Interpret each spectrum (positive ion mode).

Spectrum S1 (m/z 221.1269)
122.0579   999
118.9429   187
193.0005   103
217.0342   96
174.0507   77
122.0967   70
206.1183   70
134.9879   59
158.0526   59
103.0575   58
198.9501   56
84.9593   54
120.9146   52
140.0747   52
The ion is C10H18N2NaO2+. This scan alone may not settle the call. Estimated probability 0.96. Retention time: 71 s.
Assigned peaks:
m/z 122.0579 C5H9NNaO+
m/z 122.0967 C8H12N+

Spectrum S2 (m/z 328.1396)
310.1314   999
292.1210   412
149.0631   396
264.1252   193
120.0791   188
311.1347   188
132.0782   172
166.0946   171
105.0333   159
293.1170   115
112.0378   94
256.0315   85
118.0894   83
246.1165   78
Best ion formula, uncertain: C15H22NO7+. Retention time: 90 s.

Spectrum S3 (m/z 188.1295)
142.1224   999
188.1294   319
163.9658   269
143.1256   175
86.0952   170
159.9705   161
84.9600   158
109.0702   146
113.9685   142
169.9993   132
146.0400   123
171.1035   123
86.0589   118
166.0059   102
Best ion formula, uncertain: C9H18NO3+. Retention time: 46 s.

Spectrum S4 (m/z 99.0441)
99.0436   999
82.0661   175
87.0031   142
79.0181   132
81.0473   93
The ion is C5H7O2+. This scan alone may not settle the call. Retention time: 48 s.

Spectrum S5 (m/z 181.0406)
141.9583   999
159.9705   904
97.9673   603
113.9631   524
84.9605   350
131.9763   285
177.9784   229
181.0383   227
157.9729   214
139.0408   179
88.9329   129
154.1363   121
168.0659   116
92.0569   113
No formula scored well. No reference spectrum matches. Retention time: 92 s.

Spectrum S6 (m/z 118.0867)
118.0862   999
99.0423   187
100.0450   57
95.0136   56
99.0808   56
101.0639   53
Best ion formula, uncertain: C5H12NO2+. Retention time: 51 s.

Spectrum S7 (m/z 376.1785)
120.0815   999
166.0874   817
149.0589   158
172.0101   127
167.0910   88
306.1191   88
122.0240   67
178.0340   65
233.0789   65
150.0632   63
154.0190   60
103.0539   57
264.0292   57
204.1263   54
Ion C20H26NO6+, likely [M+H]+ of C20H25NO6; structure open. This scan alone may not settle the call. Estimated probability 0.74. Retention time: 70 s.
Assigned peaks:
m/z 103.0539 C8H7+
m/z 120.0815 C8H10N+
m/z 122.0240 C6H4NO2+
m/z 166.0874 C9H12NO2+

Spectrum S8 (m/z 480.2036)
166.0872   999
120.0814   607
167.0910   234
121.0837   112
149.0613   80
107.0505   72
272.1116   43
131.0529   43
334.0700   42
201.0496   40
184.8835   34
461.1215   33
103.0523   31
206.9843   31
Low-mass fragments fit 166.0872 C9H12NO2+, 120.0814 C8H10N+. No formula scored well. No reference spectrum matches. Retention time: 67 s.

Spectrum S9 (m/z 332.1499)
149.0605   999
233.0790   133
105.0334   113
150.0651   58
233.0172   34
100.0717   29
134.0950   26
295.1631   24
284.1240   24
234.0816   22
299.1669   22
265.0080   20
[M+NH4]+ of C18H18O5, probably Diethylene glycol dibenzoate, O=C(OCCOCCOC(=O)c1ccccc1)c1ccccc1. Likely class: Benzene and substituted derivatives. This scan alone may not settle the call. Estimated probability 0.89. Retention time: 75 s.
Possible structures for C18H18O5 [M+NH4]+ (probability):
Diethylene glycol dibenzoate, O=C(OCCOCCOC(=O)c1ccccc1)c1ccccc1 0.89
not listed 0.11
Assigned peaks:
m/z 105.0334 C7H5O+ benzoyl
m/z 149.0605 C9H9O2+ (*CCOC(=O)c1ccccc1)

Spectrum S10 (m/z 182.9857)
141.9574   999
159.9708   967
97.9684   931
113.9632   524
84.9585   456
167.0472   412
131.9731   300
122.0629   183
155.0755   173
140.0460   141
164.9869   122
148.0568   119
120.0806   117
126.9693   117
Reads as inorganic or metal-containing ion. Estimated probability 0.65. Retention time: 66 s.

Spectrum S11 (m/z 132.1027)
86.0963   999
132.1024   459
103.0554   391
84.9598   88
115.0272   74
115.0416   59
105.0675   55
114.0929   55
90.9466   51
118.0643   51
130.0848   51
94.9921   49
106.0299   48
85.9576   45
[M+H]+ of C6H13NO2; a weak lead is Leucine, CC(C)CC(N)C(=O)O or something close to it. Likely class: Carboxylic acids and derivatives. This scan alone may not settle the call. Estimated probability 0.54. Retention time: 65 s.
Possible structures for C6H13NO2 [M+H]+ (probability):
Leucine, CC(C)CC(N)C(=O)O 0.54
not listed 0.46
Assigned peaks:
m/z 86.0963 C5H12N+
m/z 132.1024 C6H14NO2+ precursor

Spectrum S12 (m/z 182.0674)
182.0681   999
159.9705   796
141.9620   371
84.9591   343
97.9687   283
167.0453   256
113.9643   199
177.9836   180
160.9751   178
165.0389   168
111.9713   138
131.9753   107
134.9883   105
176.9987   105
No formula scored well. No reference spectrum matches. Retention time: 67 s.

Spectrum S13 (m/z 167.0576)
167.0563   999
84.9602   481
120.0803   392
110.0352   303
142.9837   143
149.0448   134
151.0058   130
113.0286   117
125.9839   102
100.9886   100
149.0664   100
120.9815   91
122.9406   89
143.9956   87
Best ion formula, uncertain: C6H7N4O2+. This scan alone may not settle the call. Retention time: 89 s.

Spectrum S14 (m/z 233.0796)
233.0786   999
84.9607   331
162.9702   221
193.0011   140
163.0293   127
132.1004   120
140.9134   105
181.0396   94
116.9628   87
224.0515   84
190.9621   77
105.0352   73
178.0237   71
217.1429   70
The ion is C11H14NaO4+. Another ion of the same compound would help confirm this. Much of the strong signal is not assigned to this ion. Retention time: 84 s.

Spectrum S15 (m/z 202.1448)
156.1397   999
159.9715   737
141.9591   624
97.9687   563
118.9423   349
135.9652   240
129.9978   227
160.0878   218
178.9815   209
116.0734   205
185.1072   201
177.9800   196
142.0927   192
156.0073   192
Precursor loses CH2O2 to 156.1397. No formula scored well. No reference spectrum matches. Retention time: 56 s.

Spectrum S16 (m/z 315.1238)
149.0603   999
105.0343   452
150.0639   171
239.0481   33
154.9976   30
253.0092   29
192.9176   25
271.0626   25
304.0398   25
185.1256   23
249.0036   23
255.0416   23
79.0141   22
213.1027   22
[M+H]+ of C18H18O5, probably Diethylene glycol dibenzoate, O=C(OCCOCCOC(=O)c1ccccc1)c1ccccc1. This scan alone may not settle the call. Estimated probability 0.87. Retention time: 74 s.
Possible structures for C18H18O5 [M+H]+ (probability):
Diethylene glycol dibenzoate, O=C(OCCOCCOC(=O)c1ccccc1)c1ccccc1 0.87
not listed 0.13
Assigned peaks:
m/z 105.0343 C7H5O+ benzoyl
m/z 149.0603 C9H9O2+ (*CCOC(=O)c1ccccc1)

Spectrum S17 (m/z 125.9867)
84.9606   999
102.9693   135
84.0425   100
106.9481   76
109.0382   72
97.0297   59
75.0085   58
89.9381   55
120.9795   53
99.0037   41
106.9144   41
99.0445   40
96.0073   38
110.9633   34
Likely calcium adduct ion: CaC3H4NO2+. Estimated probability 0.65. Retention time: 49 s.

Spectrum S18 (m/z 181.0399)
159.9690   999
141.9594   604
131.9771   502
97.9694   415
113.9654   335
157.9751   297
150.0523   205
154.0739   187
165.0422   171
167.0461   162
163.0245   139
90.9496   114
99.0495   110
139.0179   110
Reads as inorganic or metal-containing ion. This scan alone may not settle the call. Estimated probability 0.78. Retention time: 51 s.

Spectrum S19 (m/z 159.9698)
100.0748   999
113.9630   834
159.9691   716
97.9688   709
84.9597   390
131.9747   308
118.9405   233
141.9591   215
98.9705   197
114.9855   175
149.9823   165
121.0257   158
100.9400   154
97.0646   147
Reads as inorganic or metal-containing ion. Estimated probability 0.65. Retention time: 77 s.

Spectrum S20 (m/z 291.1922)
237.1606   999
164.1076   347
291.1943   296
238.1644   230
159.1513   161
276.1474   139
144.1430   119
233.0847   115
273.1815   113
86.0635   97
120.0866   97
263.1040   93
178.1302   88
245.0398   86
Best ion formula, uncertain: C13H27N2O5+. Estimated probability 0.53. Retention time: 64 s.
Assigned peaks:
m/z 164.1076 C10H14NO+
m/z 237.1606 C13H21N2O2+
m/z 273.1815 C13H25N2O4+
m/z 291.1943 C13H27N2O5+ precursor

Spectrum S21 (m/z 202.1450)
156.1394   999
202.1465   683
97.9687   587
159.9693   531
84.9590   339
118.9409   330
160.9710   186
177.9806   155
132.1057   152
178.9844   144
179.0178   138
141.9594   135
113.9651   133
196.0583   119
Precursor loses CH2O2 to 156.1394. Low-mass fragments fit 156.1394 C9H18NO+. No formula scored well. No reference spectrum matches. Retention time: 84 s.

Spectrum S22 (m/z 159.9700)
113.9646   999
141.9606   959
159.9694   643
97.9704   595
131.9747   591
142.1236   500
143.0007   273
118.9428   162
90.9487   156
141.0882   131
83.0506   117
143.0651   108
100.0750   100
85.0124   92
Best ion formula, uncertain: C4H2NO4S+. This scan alone may not settle the call. Estimated probability 0.77. Retention time: 45 s.
Assigned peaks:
m/z 97.9704 C3NOS+
m/z 113.9646 C3NO2S+
m/z 131.9747 C3H2NO3S+
m/z 141.9606 C4NO3S+
m/z 159.9694 C4H2NO4S+ precursor

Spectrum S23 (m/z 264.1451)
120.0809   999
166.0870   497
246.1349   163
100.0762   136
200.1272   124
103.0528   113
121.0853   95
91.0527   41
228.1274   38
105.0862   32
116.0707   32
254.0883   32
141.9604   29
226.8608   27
The ion is C11H22NO6+. This scan alone may not settle the call. Estimated probability 0.95. Retention time: 63 s.
Assigned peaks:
m/z 100.0762 C5H10NO+
m/z 120.0809 C8H10N+
m/z 166.0870 C9H12NO2+
m/z 246.1349 C11H20NO5+

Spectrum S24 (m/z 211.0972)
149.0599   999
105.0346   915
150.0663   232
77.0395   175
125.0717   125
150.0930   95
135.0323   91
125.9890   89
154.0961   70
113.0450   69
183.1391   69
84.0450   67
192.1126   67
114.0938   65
Ion C11H15O4+, likely [M+H]+ of C11H14O4; structure open. Likely class: Benzene and substituted derivatives. Estimated probability 0.89. Retention time: 67 s.
Possible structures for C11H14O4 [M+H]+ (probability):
2-(2-Hydroxyethoxy)ethyl benzoate, O=C(OCCOCCO)c1ccccc1 0.39
2-(methoxymethoxy)ethyl benzoate, COCOCCOC(=O)c1ccccc1 0.15
not listed 0.46
Assigned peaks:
m/z 77.0395 C6H5+
m/z 105.0346 C7H5O+
m/z 149.0599 C9H9O2+

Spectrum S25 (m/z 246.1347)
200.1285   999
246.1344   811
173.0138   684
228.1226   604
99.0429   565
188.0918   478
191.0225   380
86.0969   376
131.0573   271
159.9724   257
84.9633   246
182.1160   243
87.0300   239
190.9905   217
The ion is C11H20NO5+. Retention time: 47 s.

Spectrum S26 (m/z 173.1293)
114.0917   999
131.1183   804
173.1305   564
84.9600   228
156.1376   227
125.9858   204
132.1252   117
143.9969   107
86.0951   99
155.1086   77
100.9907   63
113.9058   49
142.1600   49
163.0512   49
Precursor loses C2H2O to 131.1183. Low-mass fragments fit 131.1183 C6H15N2O+, 114.0917 C6H12NO+. Candidate ion formulas, none certain: C8H17N2O2+ (34% of fragment height). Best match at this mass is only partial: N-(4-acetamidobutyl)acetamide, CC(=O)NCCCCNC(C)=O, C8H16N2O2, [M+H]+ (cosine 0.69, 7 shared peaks). Retention time: 79 s.

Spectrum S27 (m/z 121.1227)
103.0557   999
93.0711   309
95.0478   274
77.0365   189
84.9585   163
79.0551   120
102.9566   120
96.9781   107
Best ion formula, uncertain: C6H17O2+. Another ion of the same compound would help confirm this. Retention time: 55 s.

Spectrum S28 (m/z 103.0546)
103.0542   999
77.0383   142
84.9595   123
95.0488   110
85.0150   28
The ion is C8H7+. May be an in-source fragment. Retention time: 61 s.

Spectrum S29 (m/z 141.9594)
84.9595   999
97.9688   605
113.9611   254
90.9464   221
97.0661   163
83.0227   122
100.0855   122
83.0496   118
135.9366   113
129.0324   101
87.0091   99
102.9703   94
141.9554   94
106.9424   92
Best ion formula, uncertain: C4NO3S+. Another ion of the same compound would help confirm this. Much of the strong signal is not assigned to this ion. Retention time: 50 s.

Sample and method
Source: Homo sapiens
MS platform: maXis
Study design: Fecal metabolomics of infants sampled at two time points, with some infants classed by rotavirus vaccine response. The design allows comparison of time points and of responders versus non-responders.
Material: stool
Clinical group: rotavirus vaccine responder
Extract: ethanol extraction
Recent antibiotic use: <1 week
Title: CMI - UVA Fecal Metabolomics 10.11.2018
Keywords: CMI, GNPS, Fecal, Metabolomics
